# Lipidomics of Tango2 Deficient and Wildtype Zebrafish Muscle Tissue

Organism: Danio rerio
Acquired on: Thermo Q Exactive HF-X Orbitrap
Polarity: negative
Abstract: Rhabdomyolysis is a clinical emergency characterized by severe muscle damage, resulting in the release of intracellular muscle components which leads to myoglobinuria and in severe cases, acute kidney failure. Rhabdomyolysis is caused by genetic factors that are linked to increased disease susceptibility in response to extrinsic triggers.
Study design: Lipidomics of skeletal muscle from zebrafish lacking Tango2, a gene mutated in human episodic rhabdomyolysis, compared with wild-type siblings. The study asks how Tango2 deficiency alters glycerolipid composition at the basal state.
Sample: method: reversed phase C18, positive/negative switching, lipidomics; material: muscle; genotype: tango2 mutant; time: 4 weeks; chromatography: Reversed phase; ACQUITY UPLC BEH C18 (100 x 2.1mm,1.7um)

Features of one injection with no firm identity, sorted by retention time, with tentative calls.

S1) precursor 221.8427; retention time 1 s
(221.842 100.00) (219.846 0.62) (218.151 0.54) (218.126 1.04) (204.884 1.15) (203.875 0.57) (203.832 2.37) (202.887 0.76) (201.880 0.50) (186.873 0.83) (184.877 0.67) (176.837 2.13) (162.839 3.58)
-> Likely inorganic or metal-containing ion.

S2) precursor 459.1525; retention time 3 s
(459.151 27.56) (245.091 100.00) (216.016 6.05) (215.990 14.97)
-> Formula candidates: C21H23N4O8-, score 0.55. Top candidate: [M-H]- of C21H24N4O8. If C21H23N4O8-: fragment formulas: 245.091 C8H13N4O5-, 216.016 C7H6NO7-. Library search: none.

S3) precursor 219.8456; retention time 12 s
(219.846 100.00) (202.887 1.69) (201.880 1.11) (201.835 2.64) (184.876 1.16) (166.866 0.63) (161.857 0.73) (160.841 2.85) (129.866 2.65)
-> Likely inorganic or metal-containing ion.

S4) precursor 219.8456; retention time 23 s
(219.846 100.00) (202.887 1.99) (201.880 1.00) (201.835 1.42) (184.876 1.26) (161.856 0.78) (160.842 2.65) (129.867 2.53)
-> Likely inorganic or metal-containing ion.

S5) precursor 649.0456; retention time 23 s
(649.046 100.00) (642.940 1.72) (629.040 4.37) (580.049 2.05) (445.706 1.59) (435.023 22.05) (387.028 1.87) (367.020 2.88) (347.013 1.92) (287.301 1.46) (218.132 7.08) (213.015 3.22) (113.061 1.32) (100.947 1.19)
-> Neutral losses: HF to 629.040. Fragments with one fitting formula: 113.061 C6H9O2-. No confident formula. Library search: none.

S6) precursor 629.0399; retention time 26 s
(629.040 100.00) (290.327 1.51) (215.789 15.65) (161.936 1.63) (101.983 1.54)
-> Likely inorganic or metal-containing ion.

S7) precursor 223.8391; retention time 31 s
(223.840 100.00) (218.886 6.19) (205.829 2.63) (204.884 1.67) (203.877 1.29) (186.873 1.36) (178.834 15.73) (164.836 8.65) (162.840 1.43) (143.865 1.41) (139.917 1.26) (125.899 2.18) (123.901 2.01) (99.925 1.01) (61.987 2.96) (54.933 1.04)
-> Likely inorganic or metal-containing ion.

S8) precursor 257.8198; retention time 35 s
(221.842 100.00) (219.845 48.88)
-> Likely inorganic or metal-containing ion.

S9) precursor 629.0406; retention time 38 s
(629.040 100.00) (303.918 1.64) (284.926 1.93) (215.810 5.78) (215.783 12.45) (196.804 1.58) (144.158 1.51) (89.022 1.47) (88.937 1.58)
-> Likely inorganic or metal-containing ion.

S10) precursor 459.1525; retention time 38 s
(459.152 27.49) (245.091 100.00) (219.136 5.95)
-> Formula candidates: C21H23N4O8-, score 0.58. Top candidate: [M-H]- of C21H24N4O8. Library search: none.

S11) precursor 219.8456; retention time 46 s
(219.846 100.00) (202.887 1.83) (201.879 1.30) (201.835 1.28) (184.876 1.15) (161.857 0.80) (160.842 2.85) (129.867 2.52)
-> Likely inorganic or metal-containing ion.

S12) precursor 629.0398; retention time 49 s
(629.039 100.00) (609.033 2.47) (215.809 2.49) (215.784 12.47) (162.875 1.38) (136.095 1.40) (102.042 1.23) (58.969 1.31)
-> Likely inorganic or metal-containing ion.

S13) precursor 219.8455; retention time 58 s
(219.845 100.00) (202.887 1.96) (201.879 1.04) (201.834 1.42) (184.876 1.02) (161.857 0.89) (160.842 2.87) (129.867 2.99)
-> Likely inorganic or metal-containing ion.

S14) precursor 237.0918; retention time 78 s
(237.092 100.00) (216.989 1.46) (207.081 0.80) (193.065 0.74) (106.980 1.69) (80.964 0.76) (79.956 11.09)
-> The ion is C8H17N2O4S-. A better scan would help confirm this.

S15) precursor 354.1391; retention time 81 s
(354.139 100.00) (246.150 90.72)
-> Formula candidates: C17H24NO5S-, score 0.56. Top candidate: [M-H]- of C17H25NO5S. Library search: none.
